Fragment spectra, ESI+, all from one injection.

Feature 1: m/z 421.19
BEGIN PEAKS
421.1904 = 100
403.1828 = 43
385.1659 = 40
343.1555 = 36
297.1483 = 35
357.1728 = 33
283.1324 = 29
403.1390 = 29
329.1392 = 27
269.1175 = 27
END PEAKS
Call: Likely metal adduct ion. Estimated probability 0.62. RT 5.7 min.

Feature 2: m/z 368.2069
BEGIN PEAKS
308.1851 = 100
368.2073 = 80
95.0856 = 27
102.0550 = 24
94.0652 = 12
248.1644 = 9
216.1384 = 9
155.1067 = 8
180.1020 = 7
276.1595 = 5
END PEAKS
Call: Low-mass fragments fit 155.1067 C9H15O2+, 102.0550 C4H8NO2+, 95.0856 C7H11+, 94.0652 C6H8N+. RT 5.7 min.

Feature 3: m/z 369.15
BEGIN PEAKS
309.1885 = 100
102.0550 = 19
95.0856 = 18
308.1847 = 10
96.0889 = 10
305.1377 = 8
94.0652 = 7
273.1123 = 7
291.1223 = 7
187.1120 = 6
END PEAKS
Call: Low-mass fragments fit 102.0550 C4H8NO2+, 95.0856 C7H11+, 94.0652 C6H8N+. RT 5.8 min.

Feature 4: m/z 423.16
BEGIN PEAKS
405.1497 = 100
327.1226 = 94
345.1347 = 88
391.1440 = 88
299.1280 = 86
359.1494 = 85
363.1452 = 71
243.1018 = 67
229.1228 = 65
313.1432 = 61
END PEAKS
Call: Reads as calcium adduct ion (CaC16H33NO7S+). Estimated probability 0.82. RT 5.8 min.

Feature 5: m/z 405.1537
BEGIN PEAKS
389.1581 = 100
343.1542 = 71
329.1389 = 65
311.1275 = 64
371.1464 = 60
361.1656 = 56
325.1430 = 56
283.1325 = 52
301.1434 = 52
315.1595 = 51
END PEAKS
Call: Reads as calcium adduct ion (CaC15H29N2O8+). Estimated probability 0.62. RT 5.8 min.

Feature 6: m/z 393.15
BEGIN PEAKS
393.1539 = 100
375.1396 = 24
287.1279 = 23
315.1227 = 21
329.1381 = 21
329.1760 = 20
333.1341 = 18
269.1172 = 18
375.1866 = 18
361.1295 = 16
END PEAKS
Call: Reads as calcium adduct ion (CaC15H31NO6S+). A better scan would help confirm this. Estimated probability 0.72. RT 6.0 min.

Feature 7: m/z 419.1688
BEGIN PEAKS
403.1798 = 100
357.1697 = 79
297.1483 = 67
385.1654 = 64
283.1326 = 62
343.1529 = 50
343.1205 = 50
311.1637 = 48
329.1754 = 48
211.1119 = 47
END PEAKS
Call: Reads as calcium adduct ion (CaC16H31N2O8+). Estimated probability 0.70. RT 6.0 min.

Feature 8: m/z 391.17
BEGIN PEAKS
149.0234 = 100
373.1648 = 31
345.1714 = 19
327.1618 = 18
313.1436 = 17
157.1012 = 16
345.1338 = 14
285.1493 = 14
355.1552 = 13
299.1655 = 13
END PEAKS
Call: Not annotated. RT 6.1 min.

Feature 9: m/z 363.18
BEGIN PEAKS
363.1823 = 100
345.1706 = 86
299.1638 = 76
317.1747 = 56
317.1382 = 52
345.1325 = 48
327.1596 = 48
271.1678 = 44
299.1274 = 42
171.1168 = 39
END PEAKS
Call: Low-mass fragments fit 171.1168 C13H15+. RT 6.2 min.

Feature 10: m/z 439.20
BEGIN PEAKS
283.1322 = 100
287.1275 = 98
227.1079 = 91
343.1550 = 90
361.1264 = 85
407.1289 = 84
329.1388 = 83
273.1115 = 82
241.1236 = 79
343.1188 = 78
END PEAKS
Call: Reads as calcium adduct ion (CaC18H38NO6Cl+). Estimated probability 0.54. RT 6.2 min.

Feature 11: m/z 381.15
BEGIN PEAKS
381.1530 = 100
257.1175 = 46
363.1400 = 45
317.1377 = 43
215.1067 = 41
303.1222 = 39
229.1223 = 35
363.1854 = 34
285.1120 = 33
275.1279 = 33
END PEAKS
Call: Reads as calcium adduct ion (CaC14H31NO6S+). Estimated probability 0.60. RT 6.2 min.

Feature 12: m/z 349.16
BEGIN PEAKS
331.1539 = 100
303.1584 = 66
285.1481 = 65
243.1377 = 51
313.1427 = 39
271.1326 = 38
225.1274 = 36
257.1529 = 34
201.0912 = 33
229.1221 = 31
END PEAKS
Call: Unassigned. RT 6.3 min.

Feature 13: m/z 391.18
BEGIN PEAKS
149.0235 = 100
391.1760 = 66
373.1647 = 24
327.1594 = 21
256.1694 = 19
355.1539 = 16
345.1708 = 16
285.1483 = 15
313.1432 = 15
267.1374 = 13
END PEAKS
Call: Reads as calcium adduct ion (CaC17H34NO4Cl+). Estimated probability 0.56. RT 6.3 min.

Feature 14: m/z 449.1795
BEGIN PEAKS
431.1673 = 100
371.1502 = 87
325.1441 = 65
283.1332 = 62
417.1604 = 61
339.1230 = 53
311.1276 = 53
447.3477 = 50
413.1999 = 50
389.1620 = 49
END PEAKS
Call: No confident match or formula. RT 6.3 min.

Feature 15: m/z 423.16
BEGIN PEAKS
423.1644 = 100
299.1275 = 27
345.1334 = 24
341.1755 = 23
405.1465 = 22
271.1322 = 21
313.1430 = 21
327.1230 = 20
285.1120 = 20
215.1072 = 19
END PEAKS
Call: Likely metal adduct ion. Estimated probability 0.57. RT 6.4 min.

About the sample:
Source given for the study: environmental samples
MS platform: Q Exactive
Extract: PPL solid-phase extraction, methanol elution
Material: seawater dissolved organic matter
Method: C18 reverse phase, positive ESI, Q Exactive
Latitude and longitude as deposited: 34.85 N, 121.59 W
Project: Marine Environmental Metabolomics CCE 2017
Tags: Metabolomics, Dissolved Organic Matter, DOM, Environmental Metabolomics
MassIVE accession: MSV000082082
